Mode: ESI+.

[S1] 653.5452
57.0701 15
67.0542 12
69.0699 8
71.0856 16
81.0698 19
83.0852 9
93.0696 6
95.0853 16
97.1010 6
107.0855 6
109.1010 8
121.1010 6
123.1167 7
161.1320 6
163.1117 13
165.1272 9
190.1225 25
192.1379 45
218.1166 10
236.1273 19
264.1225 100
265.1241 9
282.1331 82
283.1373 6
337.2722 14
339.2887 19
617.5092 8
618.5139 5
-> Best ion formula, uncertain: C38H73N2O6+. This spectrum alone may not be enough to confirm it. Observed at 10.5 min.
Fragment ions: m/z 57.0701 C4H9+ | m/z 67.0542 C5H7+ | m/z 69.0699 C5H9+ | m/z 71.0856 C5H11+ | m/z 81.0698 C6H9+ | m/z 83.0852 C6H11+ | m/z 93.0696 C7H9+ | m/z 95.0853 C7H11+ | m/z 97.1010 C7H13+ | m/z 107.0855 C8H11+ | m/z 109.1010 C8H13+ | m/z 121.1010 C9H13+ | m/z 123.1167 C9H15+ | m/z 161.1320 C12H17+ | m/z 163.1117 C11H15O+ | m/z 165.1272 C11H17O+ | m/z 190.1225 C12H16NO+ | m/z 192.1379 C12H18NO+ | m/z 218.1166 C13H16NO2+ | m/z 236.1273 C13H18NO3+ | m/z 264.1225 C14H18NO4+ | m/z 282.1331 C14H20NO5+ | m/z 337.2722 C21H37O3+ | m/z 339.2887 C21H39O3+

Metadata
Sample origin: Alternaria
MS platform: Q Exactive
Material: fungal culture extract
Method: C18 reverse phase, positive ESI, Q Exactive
Time: 3 weeks
Extract: ethyl acetate
Data set: Chemical and Genetic Fungal Diversity
